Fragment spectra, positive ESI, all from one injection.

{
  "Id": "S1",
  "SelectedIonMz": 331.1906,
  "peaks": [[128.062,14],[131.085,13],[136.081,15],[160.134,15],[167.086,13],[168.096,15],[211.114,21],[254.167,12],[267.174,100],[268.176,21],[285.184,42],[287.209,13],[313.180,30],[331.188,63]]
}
Neutral losses: H2O to 313.180, CH2O2 + H2O to 267.174. By mass alone: 160.134 C8H18NO2+, 131.085 C10H11+. Formula: undetermined. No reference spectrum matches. Retention 236 s.

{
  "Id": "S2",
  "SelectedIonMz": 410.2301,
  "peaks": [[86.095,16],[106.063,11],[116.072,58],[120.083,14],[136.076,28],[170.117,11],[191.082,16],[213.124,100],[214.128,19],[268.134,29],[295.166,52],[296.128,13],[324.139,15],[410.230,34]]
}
By mass alone: 136.076 C8H10NO+. Often a marker: 136.076 (tyrosine immonium); isomers are possible. Formula: undetermined. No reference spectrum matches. Retention 237 s.

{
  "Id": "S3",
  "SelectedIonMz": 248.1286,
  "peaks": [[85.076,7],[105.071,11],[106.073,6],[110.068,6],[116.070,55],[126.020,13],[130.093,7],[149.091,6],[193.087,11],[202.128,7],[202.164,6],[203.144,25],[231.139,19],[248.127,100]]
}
C14H18NO3+; most likely C14H17NO3 as [M+H]+. No structure assigned. Retention 228 s.

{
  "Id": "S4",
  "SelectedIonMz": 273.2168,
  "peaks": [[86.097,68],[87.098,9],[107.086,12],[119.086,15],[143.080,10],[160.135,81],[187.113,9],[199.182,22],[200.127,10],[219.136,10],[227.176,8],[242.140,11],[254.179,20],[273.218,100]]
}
C14H29N2O3+; most likely C14H28N2O3 as [M+H]+. No structure assigned. Retention 228 s.

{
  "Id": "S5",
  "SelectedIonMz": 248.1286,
  "peaks": [[83.050,7],[105.069,39,"C8H9+ (loss of C6H9NO3)"],[116.070,96,"C5H10NO2+ (loss of C9H8O)"],[126.024,14],[132.055,9],[132.084,8],[133.101,8,"C10H13+ (loss of C4H5NO3)"],[151.148,8],[183.122,8],[202.117,19],[203.127,11],[219.146,8],[231.135,14],[248.127,100,"precursor"]]
}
Tentatively 1-(3-phenylpropanoyl)pyrrolidine-2-carboxylic acid, O=C(O)C1CCCN1C(=O)CCc1ccccc1 or a related isomer (C14H17NO3, [M+H]+). Retention 228 s.
Structure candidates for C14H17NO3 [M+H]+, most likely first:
  1-(3-phenylpropanoyl)pyrrolidine-2-carboxylic acid, O=C(O)C1CCCN1C(=O)CCc1ccccc1 (0.39)
  not listed (0.61)

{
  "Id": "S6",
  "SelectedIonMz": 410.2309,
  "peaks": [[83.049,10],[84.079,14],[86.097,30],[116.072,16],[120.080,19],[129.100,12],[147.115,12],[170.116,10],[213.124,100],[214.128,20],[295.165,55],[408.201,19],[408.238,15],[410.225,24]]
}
By mass alone: 120.080 C8H10N+, 86.097 C5H12N+. Often a marker: 120.080 (phenylalanine immonium), 86.097 (leucine or isoleucine immonium); isomers are possible. Formula: undetermined. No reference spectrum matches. Retention 235 s.

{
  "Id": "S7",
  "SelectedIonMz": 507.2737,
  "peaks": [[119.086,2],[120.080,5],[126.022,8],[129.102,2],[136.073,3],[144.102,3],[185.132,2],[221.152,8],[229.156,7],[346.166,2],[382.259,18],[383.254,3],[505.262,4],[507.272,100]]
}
By mass alone: 144.102 C7H14NO2+, 129.102 C6H13N2O+, 119.086 C9H11+. Formula: undetermined. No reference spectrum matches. Retention 227 s.

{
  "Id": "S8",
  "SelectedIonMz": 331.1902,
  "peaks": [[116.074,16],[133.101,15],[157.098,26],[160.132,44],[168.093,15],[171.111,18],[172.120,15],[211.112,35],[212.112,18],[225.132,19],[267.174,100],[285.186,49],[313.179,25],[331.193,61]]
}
Neutral losses: H2O to 313.179, CH2O2 to 285.186, CH2O2 + H2O to 267.174. By mass alone: 133.101 C10H13+. Formula: undetermined. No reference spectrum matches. Retention 235 s.

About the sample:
Organism or sample type: Mus musculus
Mass spectrometer: maXis
Study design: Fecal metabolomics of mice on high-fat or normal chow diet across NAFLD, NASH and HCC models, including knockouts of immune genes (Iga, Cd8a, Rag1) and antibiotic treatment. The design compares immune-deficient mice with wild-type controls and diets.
This injection: extract: ethanol-water (9:1); time: 11 months; treatment: high-fat diet; method: reverse phase C18, ESI positive, maXis Impact HD; material: feces; health: NASH, obesity, HCC, ABX; strain: C57Bl/6; antibiotics: ampicillin, vancomycin, neomycin, metronidazole
Study: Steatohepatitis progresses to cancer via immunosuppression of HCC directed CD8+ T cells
